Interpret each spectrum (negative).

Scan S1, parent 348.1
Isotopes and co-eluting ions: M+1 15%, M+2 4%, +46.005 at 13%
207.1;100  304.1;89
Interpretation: Tentatively Ampicillin, CC1(C)SC2C(NC(=O)C(N)c3ccccc3)C(=O)N2C1C(=O)O or a related isomer (C16H19N3O4S, [M-H]-). (p = 0.64). Retention time: 31.7 min. Collision energy 35.
Chance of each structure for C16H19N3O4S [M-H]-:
  Ampicillin, CC1(C)SC2C(NC(=O)C(N)c3ccccc3)C(=O)N2C1C(=O)O: 0.49
  Penicillin T, CC1(C)SC2C(NC(=O)Cc3ccc(N)cc3)C(=O)N2C1C(=O)O: 0.05
  not listed: 0.46

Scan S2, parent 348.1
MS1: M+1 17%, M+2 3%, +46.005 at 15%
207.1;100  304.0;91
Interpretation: Tentatively Ampicillin, CC1(C)SC2C(NC(=O)C(N)c3ccccc3)C(=O)N2C1C(=O)O or a related isomer (C16H19N3O4S, [M-H]-). A better scan would help confirm this. (p = 0.68). Retention time: 30.8 min. Collision energy 35.
Chance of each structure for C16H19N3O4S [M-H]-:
  Ampicillin, CC1(C)SC2C(NC(=O)C(N)c3ccccc3)C(=O)N2C1C(=O)O: 0.68
  Penicillin T, CC1(C)SC2C(NC(=O)Cc3ccc(N)cc3)C(=O)N2C1C(=O)O: 0.03
  not listed: 0.29

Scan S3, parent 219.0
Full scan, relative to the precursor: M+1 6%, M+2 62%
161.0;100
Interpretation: The ion is C8H5Cl2O3-. A better scan would help confirm this. Retention time: 33.0 min. Collision energy 35.

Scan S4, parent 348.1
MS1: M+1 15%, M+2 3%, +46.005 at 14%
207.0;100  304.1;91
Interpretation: Tentatively Ampicillin, CC1(C)SC2C(NC(=O)C(N)c3ccccc3)C(=O)N2C1C(=O)O or a related isomer (C16H19N3O4S, [M-H]-). A better scan would help confirm this. (p = 0.54). Retention time: 33.0 min. Collision energy 35.
Chance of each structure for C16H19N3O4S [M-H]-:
  Ampicillin, CC1(C)SC2C(NC(=O)C(N)c3ccccc3)C(=O)N2C1C(=O)O: 0.54
  Penicillin T, CC1(C)SC2C(NC(=O)Cc3ccc(N)cc3)C(=O)N2C1C(=O)O: 0.04
  not listed: 0.42

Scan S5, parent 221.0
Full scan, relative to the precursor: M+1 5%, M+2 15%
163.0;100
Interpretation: The ion is C8H5Cl2O3-. The selected precursor is its M+2 isotope peak. Retention time: 30.8 min. Collision energy 35.

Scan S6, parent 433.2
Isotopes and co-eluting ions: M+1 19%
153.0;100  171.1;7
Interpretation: Tentative composition C21H38O7P-. A better scan would help confirm this. Retention time: 31.5 min. Collision energy 35.

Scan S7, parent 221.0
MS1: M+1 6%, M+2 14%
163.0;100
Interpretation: The ion is C8H5Cl2O3-. The selected precursor is its M+2 isotope peak. Retention time: 33.0 min. Collision energy 35.

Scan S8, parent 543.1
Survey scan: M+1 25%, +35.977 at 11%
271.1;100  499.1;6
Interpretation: Tentative composition C30H23O10-. Another ion of the same compound would help confirm this. Retention time: 31.3 min. Collision energy 35.

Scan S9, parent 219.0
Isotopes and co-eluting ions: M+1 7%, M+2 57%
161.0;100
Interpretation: Tentative composition C8H5Cl2O3-. Retention time: 32.3 min. Collision energy 35.

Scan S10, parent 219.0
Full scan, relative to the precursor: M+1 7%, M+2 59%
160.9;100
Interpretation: Tentative composition C8H5Cl2O3-. Retention time: 30.0 min. Collision energy 35.

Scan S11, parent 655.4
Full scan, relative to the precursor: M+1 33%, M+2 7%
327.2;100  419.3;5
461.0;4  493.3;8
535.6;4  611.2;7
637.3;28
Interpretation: Tentatively the lipid FA 18:2;O3 (C18H32O5, [2M-H]-). Another ion of the same compound would help confirm this. (p = 0.53). Retention time: 30.0 min. Collision energy 35.

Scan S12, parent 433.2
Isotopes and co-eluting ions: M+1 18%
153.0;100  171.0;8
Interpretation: Tentatively the lipid LPA 18:2 (C21H39O7P, [M-H]-). A better scan would help confirm this. (p = 0.67). Retention time: 33.1 min. Collision energy 35.

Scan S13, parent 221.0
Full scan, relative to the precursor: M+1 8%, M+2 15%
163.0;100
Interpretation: Tentative composition C8H5Cl2O3-. The selected precursor is its M+2 isotope peak. Retention time: 31.5 min. Collision energy 35.

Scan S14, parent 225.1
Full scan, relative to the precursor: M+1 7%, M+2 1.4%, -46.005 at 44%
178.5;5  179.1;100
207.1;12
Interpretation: Tentative composition C7H13O8-. A better scan would help confirm this. Retention time: 33.0 min. Collision energy 35.

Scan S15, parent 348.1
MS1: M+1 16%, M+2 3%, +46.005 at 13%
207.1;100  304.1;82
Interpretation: Tentatively Ampicillin, CC1(C)SC2C(NC(=O)C(N)c3ccccc3)C(=O)N2C1C(=O)O or a related isomer (C16H19N3O4S, [M-H]-). A better scan would help confirm this. (p = 0.56). Retention time: 30.0 min. Collision energy 35.
Chance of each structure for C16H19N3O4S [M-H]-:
  Ampicillin, CC1(C)SC2C(NC(=O)C(N)c3ccccc3)C(=O)N2C1C(=O)O: 0.56
  CC1(C)SC2CN(NC(=O)Cc3ccccc3)C(=O)N2C1C(=O)O: 0.06
  Penicillin T, CC1(C)SC2C(NC(=O)Cc3ccc(N)cc3)C(=O)N2C1C(=O)O: 0.06
  cephradine, CC1=C(C(=O)O)N2C(=O)C(NC(=O)C(N)C3=CCC=CC3)C2SC1: 0.04
  not listed: 0.28

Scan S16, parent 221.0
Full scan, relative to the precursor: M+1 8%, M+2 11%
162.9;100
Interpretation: The ion is C8H5Cl2O3-. The selected precursor is its M+2 isotope peak. Retention time: 30.1 min. Collision energy 35.

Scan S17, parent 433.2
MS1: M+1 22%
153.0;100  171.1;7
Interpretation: Tentative composition C21H38O7P-. A better scan would help confirm this. Retention time: 32.3 min. Collision energy 35.

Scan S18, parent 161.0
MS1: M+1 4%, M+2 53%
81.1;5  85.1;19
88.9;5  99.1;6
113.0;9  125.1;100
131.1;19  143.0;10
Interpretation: Tentative composition C6H3Cl2O-. May be an in-source fragment. Retention time: 32.0 min. Collision energy 35.

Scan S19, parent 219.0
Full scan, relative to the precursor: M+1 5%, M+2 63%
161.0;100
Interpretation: Tentative composition C8H5Cl2O3-. Retention time: 30.8 min. Collision energy 35.

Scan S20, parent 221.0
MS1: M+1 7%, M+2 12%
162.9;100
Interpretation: Tentative composition C8H5Cl2O3-. The selected precursor is its M+2 isotope peak. Retention time: 33.8 min. Collision energy 35.

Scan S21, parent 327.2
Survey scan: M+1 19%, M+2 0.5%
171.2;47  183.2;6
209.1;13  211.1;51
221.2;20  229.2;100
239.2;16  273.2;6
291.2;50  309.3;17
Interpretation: Tentative composition C18H31O5-. A better scan would help confirm this. Retention time: 30.0 min. Collision energy 35.

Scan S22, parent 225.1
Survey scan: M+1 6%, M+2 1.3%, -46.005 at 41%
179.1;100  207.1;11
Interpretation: Tentative composition C7H13O8-. A better scan would help confirm this. Retention time: 33.2 min. Collision energy 35.

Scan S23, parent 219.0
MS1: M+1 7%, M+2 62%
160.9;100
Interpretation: The ion is C8H5Cl2O3-. A better scan would help confirm this. Retention time: 31.5 min. Collision energy 35.

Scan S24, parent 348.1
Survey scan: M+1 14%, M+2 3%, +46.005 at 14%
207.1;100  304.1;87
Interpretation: Tentatively Ampicillin, CC1(C)SC2C(NC(=O)C(N)c3ccccc3)C(=O)N2C1C(=O)O or a related isomer (C16H19N3O4S, [M-H]-). A better scan would help confirm this. (p = 0.68). Retention time: 32.3 min. Collision energy 35.
Chance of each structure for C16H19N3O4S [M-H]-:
  Ampicillin, CC1(C)SC2C(NC(=O)C(N)c3ccccc3)C(=O)N2C1C(=O)O: 0.68
  Penicillin T, CC1(C)SC2C(NC(=O)Cc3ccc(N)cc3)C(=O)N2C1C(=O)O: 0.03
  not listed: 0.29

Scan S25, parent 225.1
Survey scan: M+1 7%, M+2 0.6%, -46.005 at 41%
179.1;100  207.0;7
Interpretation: Tentative composition C7H13O8-. A better scan would help confirm this. Retention time: 30.9 min. Collision energy 35.

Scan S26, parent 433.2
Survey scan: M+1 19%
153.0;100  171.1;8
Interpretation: Tentatively the lipid LPA 18:2 (C21H39O7P, [M-H]-). A better scan would help confirm this. (p = 0.67). Retention time: 30.0 min. Collision energy 35.

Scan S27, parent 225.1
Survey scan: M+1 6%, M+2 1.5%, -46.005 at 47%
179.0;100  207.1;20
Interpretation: Tentative composition C7H13O8-. A better scan would help confirm this. Retention time: 30.7 min. Collision energy 35.

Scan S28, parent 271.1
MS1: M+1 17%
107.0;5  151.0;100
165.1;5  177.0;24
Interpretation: Tentative composition C15H11O5-. A better scan would help confirm this. Retention time: 31.2 min. Collision energy 35.

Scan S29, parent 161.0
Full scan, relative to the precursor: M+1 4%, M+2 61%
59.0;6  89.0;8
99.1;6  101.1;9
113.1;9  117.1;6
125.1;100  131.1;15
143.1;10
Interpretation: Tentative composition C6H3Cl2O-. May be an in-source fragment. Retention time: 33.2 min. Collision energy 35.

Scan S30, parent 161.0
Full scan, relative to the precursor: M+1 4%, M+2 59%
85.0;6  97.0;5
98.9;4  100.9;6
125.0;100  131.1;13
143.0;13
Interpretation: Tentative composition C6H3Cl2O-. May be an in-source fragment. Retention time: 32.4 min. Collision energy 35.

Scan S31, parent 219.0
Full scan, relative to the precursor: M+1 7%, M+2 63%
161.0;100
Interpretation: The ion is C8H5Cl2O3-. A better scan would help confirm this. Retention time: 33.8 min. Collision energy 35.

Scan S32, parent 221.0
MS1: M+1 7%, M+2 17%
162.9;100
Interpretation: The ion is C8H5Cl2O3-. The selected precursor is its M+2 isotope peak. Retention time: 32.3 min. Collision energy 35.

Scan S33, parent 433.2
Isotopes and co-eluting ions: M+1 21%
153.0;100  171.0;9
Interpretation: Tentative composition C21H38O7P-. A better scan would help confirm this. Retention time: 30.8 min. Collision energy 35.

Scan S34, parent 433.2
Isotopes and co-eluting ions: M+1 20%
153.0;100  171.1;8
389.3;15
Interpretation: Tentative composition C21H38O7P-. A better scan would help confirm this. Retention time: 33.8 min. Collision energy 35.

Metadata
Listed for the study as a whole: Jatropha curcas, blank sample
Acquired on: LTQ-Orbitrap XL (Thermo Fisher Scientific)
Run details: tissue: fruit; isolate: KDRI2022_SE15_JC0001; organism: Jatropha curcas
Project: Comparison of fruit metabolites among developmental stages of Jatropha curcas
